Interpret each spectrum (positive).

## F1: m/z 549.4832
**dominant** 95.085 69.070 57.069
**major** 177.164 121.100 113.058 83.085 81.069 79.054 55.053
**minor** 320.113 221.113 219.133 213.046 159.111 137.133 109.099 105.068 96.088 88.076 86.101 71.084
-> Ion formula probably C35H65O4+. This scan alone may not settle the call. Eluted at 36.7 min.
Peaks:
  55.053: C4H7+
  57.069: C4H9+
  69.070: C5H9+
  79.054: C6H7+
  81.069: C6H9+
  83.085: C6H11+
  95.085: C7H11+
  105.068: C8H9+
  109.099: C8H13+
  113.058: C6H9O2+
  121.100: C9H13+

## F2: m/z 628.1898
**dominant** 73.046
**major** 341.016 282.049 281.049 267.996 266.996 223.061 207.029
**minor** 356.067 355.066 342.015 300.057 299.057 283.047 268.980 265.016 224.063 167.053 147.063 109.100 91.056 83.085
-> Small ions: 109.100 C8H13+, 83.085 C6H11+. Formula: undetermined. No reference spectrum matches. Eluted at 36.8 min.

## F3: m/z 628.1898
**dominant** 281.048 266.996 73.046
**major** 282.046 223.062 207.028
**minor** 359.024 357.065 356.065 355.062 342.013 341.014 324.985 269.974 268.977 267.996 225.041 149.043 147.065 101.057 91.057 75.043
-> Reads as siloxane background ion. Eluted at 36.8 min.

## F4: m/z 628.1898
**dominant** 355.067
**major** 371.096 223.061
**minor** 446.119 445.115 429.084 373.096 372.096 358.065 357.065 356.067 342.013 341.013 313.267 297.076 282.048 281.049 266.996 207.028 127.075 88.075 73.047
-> Small ions: 127.075 C7H11O2+, 88.075 C4H10NO+. Formula: undetermined. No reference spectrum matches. Eluted at 36.9 min.

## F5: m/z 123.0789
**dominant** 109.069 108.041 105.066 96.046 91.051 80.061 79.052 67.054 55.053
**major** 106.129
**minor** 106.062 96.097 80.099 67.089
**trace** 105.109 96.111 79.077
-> Small ions: 67.054 C5H7+, 55.053 C4H7+. Formula: undetermined. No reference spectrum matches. Eluted at 37.0 min.

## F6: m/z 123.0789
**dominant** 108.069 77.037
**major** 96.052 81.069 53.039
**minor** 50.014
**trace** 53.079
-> Ion C8H11O+, likely [M+H]+ of C8H10O; structure open. Eluted at 37.0 min.
Candidates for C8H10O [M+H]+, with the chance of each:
  Ethyl phenyl ether, CCOc1ccccc1 23%
  3,4-Xylenol, Cc1ccc(O)cc1C 11%
  tricyclo[4.2.0.02,8]octan-4-one, O=C1CC2CC3C(C1)C23 7%
  none of these 59%
Peaks:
  50.014: C4H2+•
  53.039: C4H5+ (C4H6O lost)
  77.037: C6H5+ (C2H6O lost)
  81.069: C6H9+ (C2H2O lost)

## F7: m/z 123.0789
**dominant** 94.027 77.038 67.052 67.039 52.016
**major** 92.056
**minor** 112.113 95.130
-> Ion formula probably C8H11O+. Much of the strong signal is not assigned to this ion. Eluted at 37.0 min.

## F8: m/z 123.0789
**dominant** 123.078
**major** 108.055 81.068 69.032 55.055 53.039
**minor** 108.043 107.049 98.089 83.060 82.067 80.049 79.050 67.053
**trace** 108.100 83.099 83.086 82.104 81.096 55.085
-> Mass differences fit C2H2O to 81.068. Small ions: 107.049 C7H7O+, 83.086 C6H11+, 83.060 C4H7N2+, 80.049 C5H6N+, 67.053 C5H7+, 55.055 C4H7+, 53.039 C4H5+. Formula: undetermined. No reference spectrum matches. Eluted at 37.2 min.

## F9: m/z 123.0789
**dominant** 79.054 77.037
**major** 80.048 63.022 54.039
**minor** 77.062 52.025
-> Ion C8H11O+, likely [M+H]+ of C8H10O; structure open. Much of the strong signal is not assigned to this ion. Eluted at 37.2 min.

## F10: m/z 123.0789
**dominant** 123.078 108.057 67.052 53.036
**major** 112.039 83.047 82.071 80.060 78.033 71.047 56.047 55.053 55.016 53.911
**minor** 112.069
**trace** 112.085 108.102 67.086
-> The ion is C8H11O+. This scan alone may not settle the call. Much of the strong signal is not assigned to this ion. Eluted at 37.2 min.

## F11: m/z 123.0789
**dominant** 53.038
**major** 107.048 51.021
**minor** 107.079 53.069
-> Ion C8H11O+, likely [M+H]+ of C8H10O; structure open. Eluted at 37.2 min.
Candidates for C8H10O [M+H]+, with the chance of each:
  3,4-Xylenol, Cc1ccc(O)cc1C 39%
  2-Ethylphenol, CCc1ccccc1O 5%
  2,6-Xylenol, Cc1cccc(C)c1O 4%
  3-Ethylphenol, CCc1cccc(O)c1 4%
  none of these 48%
Peaks:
  53.038: C4H5+ (C4H6O lost)
  107.048: C7H7O+ (CH4 lost)

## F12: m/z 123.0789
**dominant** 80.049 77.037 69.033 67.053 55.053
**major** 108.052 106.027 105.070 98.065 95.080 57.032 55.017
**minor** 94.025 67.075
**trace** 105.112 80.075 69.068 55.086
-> Mass differences fit C2H6O to 77.037, C5H8 to 55.017. Ranked ion formulas (unconfirmed): C8H11O+ (53% of fragment height). If C8H11O+: fragments: 105.070 C8H9+, 77.037 C6H5+, 69.033 C4H5O+, 67.053 C5H7+, 57.032 C3H5O+, 55.053 C4H7+, 55.017 C3H3O+. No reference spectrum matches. Eluted at 37.3 min.

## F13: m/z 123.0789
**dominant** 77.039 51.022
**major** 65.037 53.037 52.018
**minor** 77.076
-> Ion C8H11O+, likely [M+H]+ of C8H10O; structure open. This scan alone may not settle the call. Eluted at 37.3 min.
Candidates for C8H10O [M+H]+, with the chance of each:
  3-Methylanisole, COc1cccc(C)c1 9%
  Ethyl phenyl ether, CCOc1ccccc1 7%
  2-Methylanisole, COc1ccccc1C 6%
  2-Phenylethanol, OCCc1ccccc1 4%
  none of these 74%
Peaks:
  51.022: C4H3+ (C4H8O lost)
  77.039: C6H5+ (C2H6O lost)

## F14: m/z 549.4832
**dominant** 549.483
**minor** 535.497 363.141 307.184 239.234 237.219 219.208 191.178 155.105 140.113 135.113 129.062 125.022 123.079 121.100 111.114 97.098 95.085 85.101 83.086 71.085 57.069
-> Ion formula probably C35H65O4+. Eluted at 37.3 min.
Peaks:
  57.069: C4H9+
  71.085: C5H11+
  85.101: C6H13+
  95.085: C7H11+
  121.100: C9H13+
  123.079: C8H11O+
  125.022: C6H5O3+
  155.105: C9H15O2+
  191.178: C14H23+
  219.208: C16H27+
  237.219: C16H29O+
  239.234: C16H31O+
  549.483: precursor

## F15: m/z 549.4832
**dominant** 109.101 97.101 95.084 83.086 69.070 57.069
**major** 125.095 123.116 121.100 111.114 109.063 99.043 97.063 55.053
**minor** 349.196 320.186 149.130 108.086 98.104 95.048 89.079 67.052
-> Ion formula probably C35H65O4+. Eluted at 37.4 min.
Peaks:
  55.053: C4H7+
  57.069: C4H9+
  69.070: C5H9+
  83.086: C6H11+
  95.048: C6H7O+
  95.084: C7H11+
  97.063: C6H9O+
  97.101: C7H13+
  99.043: C5H7O2+
  109.101: C8H13+
  121.100: C9H13+
  123.116: C9H15+
  125.095: C8H13O+

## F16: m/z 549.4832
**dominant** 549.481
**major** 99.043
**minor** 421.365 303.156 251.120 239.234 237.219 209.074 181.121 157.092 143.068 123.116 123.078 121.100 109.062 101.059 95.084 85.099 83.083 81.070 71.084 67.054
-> Ion formula probably C35H65O4+. Eluted at 37.4 min.
Peaks:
  67.054: C5H7+
  71.084: C5H11+
  81.070: C6H9+
  95.084: C7H11+
  99.043: C5H7O2+
  101.059: C5H9O2+
  121.100: C9H13+
  123.116: C9H15+
  143.068: C7H11O3+
  181.121: C11H17O2+
  237.219: C16H29O+
  239.234: C16H31O+
  421.365: C27H49O3+
  549.481: precursor

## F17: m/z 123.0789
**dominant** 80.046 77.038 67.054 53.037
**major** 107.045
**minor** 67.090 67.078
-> Ion formula probably C8H11O+. This scan alone may not settle the call. Eluted at 37.5 min.
Peaks:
  53.037: C4H5+ (C4H6O lost)
  67.054: C5H7+ (C3H4O lost)
  77.038: C6H5+ (C2H6O lost)

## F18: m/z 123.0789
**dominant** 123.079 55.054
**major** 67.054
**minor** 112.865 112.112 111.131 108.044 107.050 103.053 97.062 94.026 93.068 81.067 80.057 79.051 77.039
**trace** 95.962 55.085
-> Ion formula probably C8H11O+. Eluted at 37.5 min.

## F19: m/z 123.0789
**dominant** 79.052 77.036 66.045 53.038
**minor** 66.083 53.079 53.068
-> Ion C8H11O+, likely [M+H]+ of C8H10O; structure open. Eluted at 37.6 min.
Candidates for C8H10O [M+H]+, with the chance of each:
  2-ethenoxyhexa-1,3,5-triene, C=CC=CC(=C)OC=C 7%
  4-Ethylphenol, CCc1ccc(O)cc1 4%
  2-Ethylphenol, CCc1ccccc1O 4%
  none of these 85%
Peaks:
  53.038: C4H5+ (C4H6O lost)

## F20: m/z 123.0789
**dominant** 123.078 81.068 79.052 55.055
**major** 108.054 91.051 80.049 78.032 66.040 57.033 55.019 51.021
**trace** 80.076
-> Mass differences fit C2H2O to 81.068. Small ions: 80.049 C5H6N+, 78.032 C5H4N+, 57.033 C3H5O+, 55.055 C4H7+. Formula: undetermined. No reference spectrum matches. Eluted at 37.6 min.

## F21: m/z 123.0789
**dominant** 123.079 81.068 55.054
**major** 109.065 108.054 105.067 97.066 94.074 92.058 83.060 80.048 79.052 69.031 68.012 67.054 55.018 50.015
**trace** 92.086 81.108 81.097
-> Ion formula probably C8H11O+. Eluted at 37.7 min.

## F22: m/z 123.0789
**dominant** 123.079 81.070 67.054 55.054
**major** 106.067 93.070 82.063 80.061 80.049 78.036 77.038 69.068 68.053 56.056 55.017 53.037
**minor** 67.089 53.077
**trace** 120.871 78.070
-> Ion formula probably C8H11O+. Eluted at 37.7 min.
Peaks:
  55.017: C3H3O+ (C5H8 lost)
  55.054: C4H7+ (C4H4O lost)
  67.054: C5H7+ (C3H4O lost)
  69.068: C5H9+ (C3H2O lost)
  77.038: C6H5+ (C2H6O lost)
  81.070: C6H9+ (C2H2O lost)
  123.079: precursor

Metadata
Acquired on: 6520 Quadrupole Time-of-Flight LC/MS
Run type: blank
Dataset: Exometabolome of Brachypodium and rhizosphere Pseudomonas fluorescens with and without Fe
